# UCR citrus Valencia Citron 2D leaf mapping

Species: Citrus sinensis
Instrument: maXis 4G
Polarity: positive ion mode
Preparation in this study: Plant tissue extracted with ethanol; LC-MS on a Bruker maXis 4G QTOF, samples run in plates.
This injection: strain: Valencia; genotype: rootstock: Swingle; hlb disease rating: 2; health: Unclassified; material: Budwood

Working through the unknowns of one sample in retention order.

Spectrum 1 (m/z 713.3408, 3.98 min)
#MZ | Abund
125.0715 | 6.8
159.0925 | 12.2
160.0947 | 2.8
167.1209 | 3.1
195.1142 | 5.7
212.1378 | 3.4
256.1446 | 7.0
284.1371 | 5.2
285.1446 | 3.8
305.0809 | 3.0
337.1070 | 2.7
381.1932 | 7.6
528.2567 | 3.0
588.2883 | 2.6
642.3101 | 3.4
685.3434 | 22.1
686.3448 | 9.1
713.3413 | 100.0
Ion C37H45N8O7+, likely [M+H]+ of C37H44N8O7; structure open. Class: Carboxylic acids and derivatives.
Structure candidates for C37H44N8O7 [M+H]+, most likely first: CC1NC(=O)CNC(=O)CNC(=O)C(Cc2ccccc2)NC(=O)C(Cc2c[nH]c3ccccc23)NC(=O)C2CCCN2C(=O)C2CCCN2C1=O (in silico), p=0.21; none of these, p=0.79
Peak assignments: 125.0715 = C6H9N2O+; 159.0925 = C10H11N2+; 212.1378 = C8H16N6O+•; 256.1446 = C15H18N3O+; 284.1371 = C13H20N2O5+•; 285.1446 = C13H21N2O5+; 305.0809 = C19H13O4+; 337.1070 = C20H17O5+; 381.1932 = C21H25N4O3+; 528.2567 = C25H34N7O6+ (loss of C12H11NO); 713.3413 = precursor

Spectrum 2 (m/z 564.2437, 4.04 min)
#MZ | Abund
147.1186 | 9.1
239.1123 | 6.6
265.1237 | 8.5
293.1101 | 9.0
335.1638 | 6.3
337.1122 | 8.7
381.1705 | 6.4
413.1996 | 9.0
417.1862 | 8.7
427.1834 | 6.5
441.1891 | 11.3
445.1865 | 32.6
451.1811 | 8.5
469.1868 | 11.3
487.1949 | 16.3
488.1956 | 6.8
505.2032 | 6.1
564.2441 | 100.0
Best ion formula, uncertain: C28H38NO11+.

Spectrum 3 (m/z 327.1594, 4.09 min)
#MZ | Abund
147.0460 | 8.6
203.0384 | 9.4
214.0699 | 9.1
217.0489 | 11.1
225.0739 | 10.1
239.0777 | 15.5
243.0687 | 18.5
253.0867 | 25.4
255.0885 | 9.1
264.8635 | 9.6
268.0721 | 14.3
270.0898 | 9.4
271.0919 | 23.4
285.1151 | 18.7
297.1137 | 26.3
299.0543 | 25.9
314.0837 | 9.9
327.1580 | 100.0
Ion C20H23O4+, likely [M+H]+ of C20H22O4; structure open.

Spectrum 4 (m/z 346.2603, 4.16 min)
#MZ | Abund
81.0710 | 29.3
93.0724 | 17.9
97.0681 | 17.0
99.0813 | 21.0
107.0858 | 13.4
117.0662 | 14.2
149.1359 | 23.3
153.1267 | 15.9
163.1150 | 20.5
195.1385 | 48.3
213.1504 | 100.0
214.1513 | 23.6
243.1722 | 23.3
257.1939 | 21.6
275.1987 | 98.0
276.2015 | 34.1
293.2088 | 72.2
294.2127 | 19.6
Composition C18H36NO5+; not identified further. This scan alone may not settle the call.

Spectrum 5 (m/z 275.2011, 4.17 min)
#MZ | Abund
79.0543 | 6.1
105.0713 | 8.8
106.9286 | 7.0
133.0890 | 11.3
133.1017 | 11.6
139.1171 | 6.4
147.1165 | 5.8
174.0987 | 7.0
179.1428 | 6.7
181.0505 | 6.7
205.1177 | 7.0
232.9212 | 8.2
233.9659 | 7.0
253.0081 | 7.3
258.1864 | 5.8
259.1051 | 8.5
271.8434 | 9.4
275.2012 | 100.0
Ion C18H27O2+, likely [M+H]+ of C18H26O2; structure open.

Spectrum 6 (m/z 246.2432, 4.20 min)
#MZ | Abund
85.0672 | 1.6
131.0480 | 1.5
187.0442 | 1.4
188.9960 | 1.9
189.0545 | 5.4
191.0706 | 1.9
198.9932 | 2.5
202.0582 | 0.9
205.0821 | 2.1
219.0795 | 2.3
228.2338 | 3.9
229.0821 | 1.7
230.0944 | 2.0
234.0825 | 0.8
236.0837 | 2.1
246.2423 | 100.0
Best ion formula, uncertain: C14H32NO2+. This scan alone may not settle the call.

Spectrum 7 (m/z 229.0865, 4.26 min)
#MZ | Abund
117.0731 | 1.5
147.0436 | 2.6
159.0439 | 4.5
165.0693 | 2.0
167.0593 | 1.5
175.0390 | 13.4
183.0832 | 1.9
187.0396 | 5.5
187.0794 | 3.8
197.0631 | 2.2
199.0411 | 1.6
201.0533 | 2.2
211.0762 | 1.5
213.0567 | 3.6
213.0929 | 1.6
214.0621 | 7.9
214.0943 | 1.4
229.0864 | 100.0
Ion C14H13O3+, likely [M+H]+ of C14H12O3; structure open. This scan alone may not settle the call.
Structure candidates, most likely first: Marmesin, CC(C)(O)C1Cc2cc3ccc(=O)oc3cc2O1 as [M+H-H2O]+, p=0.06; 2-prop-1-en-2-yl-2,3-dihydrofuro[2,3-g]chromen-6-one, C=C(C)C1Cc2cc3oc(=O)ccc3cc2O1 as [M+H]+, p=0.06; angenomalin, C=C(C)C1Cc2c(ccc3ccc(=O)oc23)O1 as [M+H]+, p=0.05; none of these, p=0.83
Peak assignments: 147.0436 = C9H7O2+ (loss of C5H6O); 159.0439 = C10H7O2+ (loss of C4H6O); 165.0693 = C13H9+ (loss of CH2O2 + H2O); 175.0390 = C10H7O3+ (loss of C4H6); 187.0396 = C11H7O3+ (loss of C3H6); 211.0762 = C14H11O2+ (loss of H2O); 214.0621 = C13H10O3+•; 229.0864 = precursor

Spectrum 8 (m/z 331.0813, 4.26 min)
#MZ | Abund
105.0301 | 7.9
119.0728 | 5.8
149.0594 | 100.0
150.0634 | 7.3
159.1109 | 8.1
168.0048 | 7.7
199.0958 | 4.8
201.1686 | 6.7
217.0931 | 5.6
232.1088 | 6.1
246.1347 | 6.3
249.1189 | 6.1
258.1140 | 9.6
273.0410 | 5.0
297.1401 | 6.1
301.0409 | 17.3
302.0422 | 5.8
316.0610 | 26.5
Best ion formula, uncertain: C17H15O7+.
Peak assignments: 149.0594 = C9H9O2+ (loss of C8H6O5)
